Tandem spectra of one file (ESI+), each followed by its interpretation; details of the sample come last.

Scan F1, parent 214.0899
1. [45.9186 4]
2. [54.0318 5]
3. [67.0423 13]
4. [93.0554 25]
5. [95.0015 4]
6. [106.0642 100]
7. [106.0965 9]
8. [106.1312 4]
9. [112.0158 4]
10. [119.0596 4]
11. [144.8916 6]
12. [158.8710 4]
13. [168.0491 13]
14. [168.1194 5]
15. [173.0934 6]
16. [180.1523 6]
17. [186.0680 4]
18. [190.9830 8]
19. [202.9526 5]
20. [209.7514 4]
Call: Ion C10H16NO2S+, likely [M+H]+ of C10H15NO2S; structure open. A better scan would help confirm this. RT 0.3 min.
Annotated peaks: 106.0642 C7H8N+

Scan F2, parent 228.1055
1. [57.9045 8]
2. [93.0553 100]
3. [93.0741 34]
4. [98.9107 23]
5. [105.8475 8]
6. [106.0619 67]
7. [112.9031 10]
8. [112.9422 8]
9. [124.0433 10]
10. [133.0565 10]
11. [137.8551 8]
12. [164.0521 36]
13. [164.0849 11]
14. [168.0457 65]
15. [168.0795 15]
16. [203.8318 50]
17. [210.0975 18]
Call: The ion is C11H18NO2S+. A better scan would help confirm this. Much of the strong signal is not assigned to this ion. RT 0.3 min.

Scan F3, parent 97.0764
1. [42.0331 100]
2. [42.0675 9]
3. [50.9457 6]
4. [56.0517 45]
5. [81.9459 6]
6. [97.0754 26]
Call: Best ion formula, uncertain: C5H9N2+. RT 0.3 min.
Chance of each structure for C5H8N2 [M+H]+: 0.30 1,2-Dimethylimidazole, Cc1nccn1C | 0.70 none of these
Annotated peaks: 97.0754 C5H9N2+ precursor | 42.0331 C2H4N+ loss of C3H5N

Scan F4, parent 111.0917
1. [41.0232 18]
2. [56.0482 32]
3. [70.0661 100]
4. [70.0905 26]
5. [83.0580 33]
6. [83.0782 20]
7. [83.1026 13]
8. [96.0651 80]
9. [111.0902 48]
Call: The ion is C6H11N2+. A better scan would help confirm this. Much of the strong signal is not assigned to this ion. RT 0.4 min.

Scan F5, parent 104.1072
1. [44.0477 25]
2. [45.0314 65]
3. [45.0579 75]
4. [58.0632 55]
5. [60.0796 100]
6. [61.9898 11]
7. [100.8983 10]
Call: Best ion formula, uncertain: C5H14NO+. The call may need more than this one scan. RT 0.6 min.
Annotated peaks: 60.0796 C3H10N+ loss of C2H4O

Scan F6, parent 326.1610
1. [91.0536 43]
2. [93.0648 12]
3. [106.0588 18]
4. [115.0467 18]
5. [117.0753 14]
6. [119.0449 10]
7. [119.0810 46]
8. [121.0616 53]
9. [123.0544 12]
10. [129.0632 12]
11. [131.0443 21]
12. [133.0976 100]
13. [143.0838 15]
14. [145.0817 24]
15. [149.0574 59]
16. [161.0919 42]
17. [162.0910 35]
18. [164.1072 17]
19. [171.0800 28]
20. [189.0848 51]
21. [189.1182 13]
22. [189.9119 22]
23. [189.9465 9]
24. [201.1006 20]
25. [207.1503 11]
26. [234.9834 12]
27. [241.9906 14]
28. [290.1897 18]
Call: Best ion formula, uncertain: C16H24NO6+. A better scan would help confirm this. Much of the strong signal is not assigned to this ion. RT 0.6 min.

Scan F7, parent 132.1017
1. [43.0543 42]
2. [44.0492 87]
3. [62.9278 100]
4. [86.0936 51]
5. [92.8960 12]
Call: Ion C6H14NO2+, likely [M+H]+ of C6H13NO2; structure open. RT 0.7 min.

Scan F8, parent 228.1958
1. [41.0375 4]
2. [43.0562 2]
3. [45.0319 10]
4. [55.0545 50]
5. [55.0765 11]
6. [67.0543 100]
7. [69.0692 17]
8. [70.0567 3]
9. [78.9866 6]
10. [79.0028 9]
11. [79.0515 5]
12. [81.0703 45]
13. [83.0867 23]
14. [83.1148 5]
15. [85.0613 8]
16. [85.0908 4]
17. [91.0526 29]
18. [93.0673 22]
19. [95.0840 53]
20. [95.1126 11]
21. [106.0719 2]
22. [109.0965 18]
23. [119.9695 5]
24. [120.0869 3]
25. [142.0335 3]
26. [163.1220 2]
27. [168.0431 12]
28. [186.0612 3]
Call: The ion is C13H26NO2+. A better scan would help confirm this. RT 0.7 min.
Annotated peaks: 81.0703 C6H9+ | 69.0692 C5H9+ | 67.0543 C5H7+ | 55.0545 C4H7+

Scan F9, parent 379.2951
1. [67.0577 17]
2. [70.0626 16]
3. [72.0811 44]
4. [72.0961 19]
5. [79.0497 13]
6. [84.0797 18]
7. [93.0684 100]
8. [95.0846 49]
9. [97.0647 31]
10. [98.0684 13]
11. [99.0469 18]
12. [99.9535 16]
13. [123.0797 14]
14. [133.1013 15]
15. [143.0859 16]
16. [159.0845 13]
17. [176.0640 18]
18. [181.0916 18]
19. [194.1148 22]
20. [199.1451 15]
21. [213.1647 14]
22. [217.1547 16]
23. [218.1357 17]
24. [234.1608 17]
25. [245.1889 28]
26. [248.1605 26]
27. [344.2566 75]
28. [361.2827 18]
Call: Best ion formula, uncertain: C22H39N2O3+. Another ion of the same compound would help confirm this. RT 0.7 min.

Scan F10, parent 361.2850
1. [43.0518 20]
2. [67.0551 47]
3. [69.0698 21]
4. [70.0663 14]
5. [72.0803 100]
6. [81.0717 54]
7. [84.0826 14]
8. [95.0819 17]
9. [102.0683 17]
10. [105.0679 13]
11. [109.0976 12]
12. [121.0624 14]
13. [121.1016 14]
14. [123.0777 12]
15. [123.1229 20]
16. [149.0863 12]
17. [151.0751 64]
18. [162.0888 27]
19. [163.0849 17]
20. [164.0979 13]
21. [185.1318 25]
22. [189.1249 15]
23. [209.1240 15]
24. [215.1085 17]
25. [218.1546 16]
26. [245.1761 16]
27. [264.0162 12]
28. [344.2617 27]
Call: Best ion formula, uncertain: C22H37N2O2+. RT 0.7 min.

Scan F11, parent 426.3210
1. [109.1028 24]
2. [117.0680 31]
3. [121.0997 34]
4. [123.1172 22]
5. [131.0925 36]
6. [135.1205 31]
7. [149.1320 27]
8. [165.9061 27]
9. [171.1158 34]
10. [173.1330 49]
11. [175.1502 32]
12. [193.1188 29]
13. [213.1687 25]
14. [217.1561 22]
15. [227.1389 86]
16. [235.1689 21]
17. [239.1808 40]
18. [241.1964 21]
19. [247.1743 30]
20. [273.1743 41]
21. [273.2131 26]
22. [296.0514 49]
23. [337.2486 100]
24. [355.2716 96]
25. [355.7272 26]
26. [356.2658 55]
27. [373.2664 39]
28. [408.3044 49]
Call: Best ion formula, uncertain: C24H44NO5+. Much of the strong signal is not assigned to this ion. RT 0.7 min.

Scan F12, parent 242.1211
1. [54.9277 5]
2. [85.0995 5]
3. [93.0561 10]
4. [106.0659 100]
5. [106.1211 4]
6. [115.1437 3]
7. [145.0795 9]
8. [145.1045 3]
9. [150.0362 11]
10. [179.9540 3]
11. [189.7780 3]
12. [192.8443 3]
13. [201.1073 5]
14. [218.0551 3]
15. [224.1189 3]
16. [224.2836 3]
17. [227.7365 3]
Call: Best ion formula, uncertain: C12H20NO2S+. A better scan would help confirm this. RT 0.7 min.

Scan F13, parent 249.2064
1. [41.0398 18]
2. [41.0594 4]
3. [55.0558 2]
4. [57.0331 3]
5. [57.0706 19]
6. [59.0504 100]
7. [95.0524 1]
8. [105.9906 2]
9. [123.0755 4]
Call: Best ion formula, uncertain: C13H29O4+. A better scan would help confirm this. RT 0.8 min.

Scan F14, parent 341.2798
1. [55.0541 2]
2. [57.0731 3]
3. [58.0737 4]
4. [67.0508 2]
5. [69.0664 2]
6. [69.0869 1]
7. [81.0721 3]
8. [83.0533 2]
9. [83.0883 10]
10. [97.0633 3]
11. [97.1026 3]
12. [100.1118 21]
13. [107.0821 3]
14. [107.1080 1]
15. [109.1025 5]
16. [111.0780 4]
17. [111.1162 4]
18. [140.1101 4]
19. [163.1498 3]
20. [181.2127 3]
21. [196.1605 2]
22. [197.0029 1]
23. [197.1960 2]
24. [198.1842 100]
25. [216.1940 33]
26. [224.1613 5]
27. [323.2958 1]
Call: Tentatively CUDA (internal standard), O=C(O)CCCCCCCCCCCNC(=O)NC1CCCCC1 or a related isomer (C19H36N2O3, [M+H]+). A better scan would help confirm this. RT 0.9 min.
Chance of each structure for C19H36N2O3 [M+H]+: 0.36 CUDA (internal standard), O=C(O)CCCCCCCCCCCNC(=O)NC1CCCCC1 | 0.64 none of these
Annotated peaks: 216.1940 C12H26NO2+ | 198.1842 C12H24NO+ | 111.1162 C8H15+ | 100.1118 C6H14N+

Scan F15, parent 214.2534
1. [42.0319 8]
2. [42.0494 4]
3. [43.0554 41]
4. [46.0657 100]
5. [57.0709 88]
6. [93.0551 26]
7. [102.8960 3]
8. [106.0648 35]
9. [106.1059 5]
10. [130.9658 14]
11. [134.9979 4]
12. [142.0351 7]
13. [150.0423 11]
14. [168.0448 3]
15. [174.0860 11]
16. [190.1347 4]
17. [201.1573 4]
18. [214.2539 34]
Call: The ion is C14H32N+. A better scan would help confirm this. RT 0.9 min.

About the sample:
Sample origin: Mus musculus
Study design: Stool and cecal contents from mice were compared across groups: germ free controls, mice humanized with microbiota from an alcoholic cirrhosis donor, and those also treated with Lactobacillus rhamnosus GG. The study asks how alcohol-associated microbiota and LGG affect gut metabolism.
Method: Q-TOF positive mode, MS/MS, CSH column
Study: Metabolomics Workbench ST000321 - GNPS - Effects of LGG on current drinkers gut metabolism
